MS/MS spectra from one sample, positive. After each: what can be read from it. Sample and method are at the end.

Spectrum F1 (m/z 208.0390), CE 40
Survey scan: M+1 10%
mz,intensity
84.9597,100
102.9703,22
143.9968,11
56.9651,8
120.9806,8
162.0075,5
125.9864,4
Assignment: Likely inorganic or metal-containing ion. tR 12.5 min.

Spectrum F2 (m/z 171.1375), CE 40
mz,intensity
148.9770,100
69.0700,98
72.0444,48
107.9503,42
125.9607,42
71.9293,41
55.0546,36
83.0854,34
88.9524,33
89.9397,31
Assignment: Ion C10H19O2+, likely [M+H]+ of C10H18O2; structure open. Much of the strong signal is not assigned to this ion. The spectrum may be mixed. tR 12.3 min.

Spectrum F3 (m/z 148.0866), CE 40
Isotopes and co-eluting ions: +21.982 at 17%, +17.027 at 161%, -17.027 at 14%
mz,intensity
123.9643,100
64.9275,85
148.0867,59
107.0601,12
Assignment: Likely inorganic or metal-containing ion. tR 12.2 min.

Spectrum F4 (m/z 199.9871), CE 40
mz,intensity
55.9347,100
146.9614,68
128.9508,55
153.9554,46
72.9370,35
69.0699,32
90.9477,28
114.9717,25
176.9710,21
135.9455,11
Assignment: Likely inorganic or metal-containing ion. tR 12.3 min.

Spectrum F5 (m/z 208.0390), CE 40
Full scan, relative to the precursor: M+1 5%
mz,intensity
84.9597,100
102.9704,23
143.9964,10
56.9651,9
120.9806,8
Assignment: Likely inorganic or metal-containing ion. tR 12.3 min.

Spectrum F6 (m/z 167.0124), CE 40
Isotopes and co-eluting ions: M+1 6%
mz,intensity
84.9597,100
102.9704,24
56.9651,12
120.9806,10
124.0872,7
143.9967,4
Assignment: Likely inorganic or metal-containing ion. tR 12.3 min.

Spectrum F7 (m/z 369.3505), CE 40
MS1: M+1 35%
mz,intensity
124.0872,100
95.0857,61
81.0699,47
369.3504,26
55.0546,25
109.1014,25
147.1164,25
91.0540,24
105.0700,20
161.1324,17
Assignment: The ion is C27H45+. tR 12.4 min.

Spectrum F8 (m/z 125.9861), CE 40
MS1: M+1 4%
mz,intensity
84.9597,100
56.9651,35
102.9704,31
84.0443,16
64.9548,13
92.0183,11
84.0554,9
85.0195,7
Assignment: Likely inorganic or metal-containing ion. tR 12.3 min.

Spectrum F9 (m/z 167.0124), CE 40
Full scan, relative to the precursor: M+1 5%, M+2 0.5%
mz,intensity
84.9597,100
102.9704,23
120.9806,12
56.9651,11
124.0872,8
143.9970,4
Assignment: Likely inorganic or metal-containing ion. tR 12.5 min.

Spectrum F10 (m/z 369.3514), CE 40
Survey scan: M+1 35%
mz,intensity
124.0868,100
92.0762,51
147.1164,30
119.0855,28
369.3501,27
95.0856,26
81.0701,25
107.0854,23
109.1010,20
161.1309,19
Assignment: The ion is C27H45+. This scan alone may not settle the call. tR 12.2 min.

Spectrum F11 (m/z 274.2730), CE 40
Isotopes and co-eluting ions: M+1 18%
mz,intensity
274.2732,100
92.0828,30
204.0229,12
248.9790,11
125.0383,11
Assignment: Tentative composition C16H36NO2+. This scan alone may not settle the call. tR 12.3 min.

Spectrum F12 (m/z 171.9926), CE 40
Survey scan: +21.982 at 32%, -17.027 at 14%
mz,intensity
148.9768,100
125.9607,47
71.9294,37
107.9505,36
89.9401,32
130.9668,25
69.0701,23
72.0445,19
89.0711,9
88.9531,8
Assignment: Likely inorganic or metal-containing ion. tR 12.4 min.

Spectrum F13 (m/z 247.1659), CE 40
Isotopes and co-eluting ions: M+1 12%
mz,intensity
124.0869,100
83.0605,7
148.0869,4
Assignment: Tentative composition C12H19N6+. tR 12.4 min.

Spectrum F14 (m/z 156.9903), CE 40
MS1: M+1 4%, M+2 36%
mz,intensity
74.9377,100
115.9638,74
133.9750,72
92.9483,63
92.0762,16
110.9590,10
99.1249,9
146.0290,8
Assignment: Likely inorganic or metal-containing ion. tR 12.5 min.

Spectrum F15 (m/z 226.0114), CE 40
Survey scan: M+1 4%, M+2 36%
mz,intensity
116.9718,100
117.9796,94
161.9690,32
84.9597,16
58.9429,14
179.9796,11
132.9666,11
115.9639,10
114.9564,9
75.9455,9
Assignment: Likely inorganic or metal-containing ion. tR 12.3 min.

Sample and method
Source: Canis lupus familiaris
Mass spectrometer: Thermo Q Exactive Orbitrap
This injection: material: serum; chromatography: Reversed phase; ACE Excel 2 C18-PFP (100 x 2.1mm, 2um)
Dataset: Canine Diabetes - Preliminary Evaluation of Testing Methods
